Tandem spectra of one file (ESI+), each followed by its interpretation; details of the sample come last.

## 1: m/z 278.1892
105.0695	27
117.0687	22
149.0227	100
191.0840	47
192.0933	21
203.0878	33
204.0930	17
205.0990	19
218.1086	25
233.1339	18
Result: The ion is C20H24N+. Estimated probability 0.99. Retention time: 7.3 min.
Peak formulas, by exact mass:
105.0695 C8H9+
117.0687 C9H9+
191.0840 C15H11+ loss of C5H13N
233.1339 C18H17+ loss of C2H7N

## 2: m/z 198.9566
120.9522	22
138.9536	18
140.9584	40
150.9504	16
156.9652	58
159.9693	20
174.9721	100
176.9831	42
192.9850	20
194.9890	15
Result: Unassigned. Retention time: 3.5 min.

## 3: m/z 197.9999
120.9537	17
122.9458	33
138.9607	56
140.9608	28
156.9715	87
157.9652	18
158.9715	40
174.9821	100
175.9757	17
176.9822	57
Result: Reads as inorganic or metal-containing ion. A better scan would help confirm this. Estimated probability 0.78. Retention time: 1.6 min.

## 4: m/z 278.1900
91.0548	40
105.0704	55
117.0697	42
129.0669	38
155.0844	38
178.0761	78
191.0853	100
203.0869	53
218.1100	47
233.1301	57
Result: The ion is C20H24N+. Much of the strong signal is not assigned to this ion. Retention time: 4.3 min.

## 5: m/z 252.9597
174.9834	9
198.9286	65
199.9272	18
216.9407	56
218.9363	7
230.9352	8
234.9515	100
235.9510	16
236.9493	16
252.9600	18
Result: Reads as inorganic or metal-containing ion. Estimated probability 0.80. Retention time: 1.3 min.

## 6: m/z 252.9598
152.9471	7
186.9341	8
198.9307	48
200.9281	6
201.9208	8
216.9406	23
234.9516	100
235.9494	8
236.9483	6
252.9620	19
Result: Reads as inorganic or metal-containing ion. A better scan would help confirm this. Estimated probability 0.74. Retention time: 0.6 min.

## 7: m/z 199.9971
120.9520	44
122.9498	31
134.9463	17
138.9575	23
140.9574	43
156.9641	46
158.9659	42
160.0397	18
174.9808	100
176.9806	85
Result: Reads as inorganic or metal-containing ion. A better scan would help confirm this. Estimated probability 0.78. Retention time: 0.9 min.

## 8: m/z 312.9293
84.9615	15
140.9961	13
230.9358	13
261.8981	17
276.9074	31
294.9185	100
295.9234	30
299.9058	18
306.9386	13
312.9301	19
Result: Precursor loses H2O to 294.9185, 2 H2O to 276.9074. Retention time: 2.5 min.

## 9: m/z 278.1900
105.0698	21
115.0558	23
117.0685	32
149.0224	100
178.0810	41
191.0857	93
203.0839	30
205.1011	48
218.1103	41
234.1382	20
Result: The ion is C20H24N+. A better scan would help confirm this. Retention time: 8.7 min.

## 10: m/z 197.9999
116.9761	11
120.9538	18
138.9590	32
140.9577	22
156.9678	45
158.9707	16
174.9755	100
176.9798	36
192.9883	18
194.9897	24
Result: Reads as inorganic or metal-containing ion. A better scan would help confirm this. Estimated probability 0.77. Retention time: 3.1 min.

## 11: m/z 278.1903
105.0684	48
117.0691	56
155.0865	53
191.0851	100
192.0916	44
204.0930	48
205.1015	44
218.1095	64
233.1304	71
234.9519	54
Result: The ion is C20H24N+. A better scan would help confirm this. Retention time: 2.7 min.

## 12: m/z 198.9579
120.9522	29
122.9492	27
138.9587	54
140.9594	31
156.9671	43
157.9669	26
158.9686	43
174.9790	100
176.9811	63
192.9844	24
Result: Reads as inorganic or metal-containing ion. A better scan would help confirm this. Estimated probability 0.78. Retention time: 2.0 min.

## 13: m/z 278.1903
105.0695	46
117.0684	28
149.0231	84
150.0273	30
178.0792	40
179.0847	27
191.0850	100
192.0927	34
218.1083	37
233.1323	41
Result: The ion is C20H24N+. Retention time: 8.1 min.

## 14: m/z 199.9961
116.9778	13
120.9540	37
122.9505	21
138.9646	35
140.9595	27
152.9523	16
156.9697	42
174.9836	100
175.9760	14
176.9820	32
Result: Reads as inorganic or metal-containing ion. A better scan would help confirm this. Estimated probability 0.78. Retention time: 1.8 min.

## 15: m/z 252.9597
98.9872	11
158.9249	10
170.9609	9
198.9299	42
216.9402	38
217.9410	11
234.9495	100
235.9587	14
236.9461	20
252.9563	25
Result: Reads as inorganic or metal-containing ion. A better scan would help confirm this. Estimated probability 0.74. Retention time: 2.6 min.

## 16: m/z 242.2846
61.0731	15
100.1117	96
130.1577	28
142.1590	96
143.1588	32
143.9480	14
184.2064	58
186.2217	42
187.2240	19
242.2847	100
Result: The ion is C16H36N+. Retention time: 4.8 min.

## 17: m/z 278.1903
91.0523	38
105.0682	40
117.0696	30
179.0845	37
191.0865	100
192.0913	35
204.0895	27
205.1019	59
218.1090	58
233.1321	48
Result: The ion is C20H24N+. A better scan would help confirm this. Retention time: 5.4 min.

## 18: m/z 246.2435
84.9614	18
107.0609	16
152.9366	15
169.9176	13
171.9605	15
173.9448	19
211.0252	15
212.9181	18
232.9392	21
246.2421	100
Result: Tentative composition C14H32NO2+. Much of the strong signal is not assigned to this ion. Retention time: 4.5 min.

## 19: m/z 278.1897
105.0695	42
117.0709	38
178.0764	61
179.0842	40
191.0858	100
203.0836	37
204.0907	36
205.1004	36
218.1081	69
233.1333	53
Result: The ion is C20H24N+. Retention time: 4.8 min.

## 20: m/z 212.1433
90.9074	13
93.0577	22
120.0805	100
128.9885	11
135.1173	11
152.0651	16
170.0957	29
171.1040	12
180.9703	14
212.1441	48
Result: Likely formula C15H17N ([M+H]+, ion C15H18N+). Estimated probability 0.82. Retention time: 7.0 min.
Peak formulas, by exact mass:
120.0805 C8H10N+ loss of C7H8
135.1173 C10H15+ loss of C5H3N
170.0957 C12H12N+ loss of C3H6
212.1441 C15H18N+ precursor
Structure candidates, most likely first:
N-phenyl-4-propan-2-ylaniline, CC(C)c1ccc(Nc2ccccc2)cc1 as [M+H]+ (0.21)
benzyl-dimethyl-phenylazanium, C[N+](C)(Cc1ccccc1)c1ccccc1 as [M]+ (0.04)
other (0.75)

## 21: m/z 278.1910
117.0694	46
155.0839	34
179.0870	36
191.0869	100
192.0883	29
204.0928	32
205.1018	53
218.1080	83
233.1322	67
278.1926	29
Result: The ion is C20H24N+. Retention time: 5.9 min.

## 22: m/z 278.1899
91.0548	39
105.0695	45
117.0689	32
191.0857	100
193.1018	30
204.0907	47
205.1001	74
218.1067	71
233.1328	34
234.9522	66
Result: The ion is C20H24N+. Much of the strong signal is not assigned to this ion. Retention time: 1.1 min.

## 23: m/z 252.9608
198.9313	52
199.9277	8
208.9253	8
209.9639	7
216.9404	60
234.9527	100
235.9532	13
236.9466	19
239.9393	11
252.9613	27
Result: Reads as inorganic or metal-containing ion. A better scan would help confirm this. Estimated probability 0.77. Retention time: 2.1 min.

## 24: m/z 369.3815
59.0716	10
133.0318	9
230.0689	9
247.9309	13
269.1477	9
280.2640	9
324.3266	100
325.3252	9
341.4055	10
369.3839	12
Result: Likely formula C23H48N2O ([M+H]+, ion C23H49N2O+). A better scan would help confirm this. Estimated probability 0.78. Retention time: 7.2 min.
Peak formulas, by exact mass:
324.3266 C21H42NO+ loss of C2H7N
369.3839 C23H49N2O+ precursor
Structure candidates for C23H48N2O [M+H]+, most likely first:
Stearamidopropyl dimethylamine, CCCCCCCCCCCCCCCCCC(=O)NCCCN(C)C (0.27)
N-[3-(dimethylamino)propyl]-16-methylheptadecanamide, CC(C)CCCCCCCCCCCCCCC(=O)NCCCN(C)C (0.11)
N-[1-(dimethylamino)propan-2-yl]octadecanamide, CCCCCCCCCCCCCCCCCC(=O)NC(C)CN(C)C (0.03)
other (0.59)

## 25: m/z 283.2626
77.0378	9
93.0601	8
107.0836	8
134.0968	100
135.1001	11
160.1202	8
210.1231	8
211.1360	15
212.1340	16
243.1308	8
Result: Tentative composition C18H35O2+. A better scan would help confirm this. Much of the strong signal is not assigned to this ion. Retention time: 8.3 min.

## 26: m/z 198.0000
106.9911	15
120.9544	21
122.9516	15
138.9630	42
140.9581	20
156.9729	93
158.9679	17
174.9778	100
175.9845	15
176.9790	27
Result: Reads as inorganic or metal-containing ion. Estimated probability 0.80. Retention time: 1.2 min.

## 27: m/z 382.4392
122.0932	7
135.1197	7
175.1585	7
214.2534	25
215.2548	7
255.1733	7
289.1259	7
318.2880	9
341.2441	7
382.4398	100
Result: Tentative composition C26H56N+. A better scan would help confirm this. Retention time: 8.2 min.

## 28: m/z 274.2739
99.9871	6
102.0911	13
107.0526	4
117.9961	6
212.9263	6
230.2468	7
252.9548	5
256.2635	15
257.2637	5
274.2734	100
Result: The ion is C16H36NO2+. Retention time: 5.2 min.

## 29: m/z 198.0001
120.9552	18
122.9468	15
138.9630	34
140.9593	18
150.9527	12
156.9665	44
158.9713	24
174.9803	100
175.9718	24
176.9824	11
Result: Reads as inorganic or metal-containing ion. A better scan would help confirm this. Estimated probability 0.78. Retention time: 2.6 min.

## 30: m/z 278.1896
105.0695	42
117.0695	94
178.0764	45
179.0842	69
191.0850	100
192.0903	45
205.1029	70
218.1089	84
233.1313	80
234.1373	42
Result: The ion is C20H24N+. Retention time: 3.7 min.

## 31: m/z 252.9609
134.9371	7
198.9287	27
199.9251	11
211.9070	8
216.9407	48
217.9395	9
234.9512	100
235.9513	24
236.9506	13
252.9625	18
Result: Reads as inorganic or metal-containing ion. A better scan would help confirm this. Estimated probability 0.78. Retention time: 1.7 min.

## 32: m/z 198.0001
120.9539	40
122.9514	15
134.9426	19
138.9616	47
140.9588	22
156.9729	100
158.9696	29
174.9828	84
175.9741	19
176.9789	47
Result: Reads as inorganic or metal-containing ion. Estimated probability 0.80. Retention time: 0.7 min.

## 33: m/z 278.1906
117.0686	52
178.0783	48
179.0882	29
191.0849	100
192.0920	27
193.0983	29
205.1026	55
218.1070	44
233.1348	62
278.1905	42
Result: The ion is C20H24N+. Much of the strong signal is not assigned to this ion. Retention time: 6.4 min.

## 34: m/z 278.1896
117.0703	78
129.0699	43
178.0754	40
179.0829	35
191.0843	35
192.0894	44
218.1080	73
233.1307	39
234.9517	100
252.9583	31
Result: The ion is C20H24N+. A better scan would help confirm this. Much of the strong signal is not assigned to this ion. Retention time: 0.5 min.

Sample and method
MS platform: maXis
Sample: run type: blank; method: C18 reverse phase, positive ESI LC-MS/MS
Tags: Metabolomics
MassIVE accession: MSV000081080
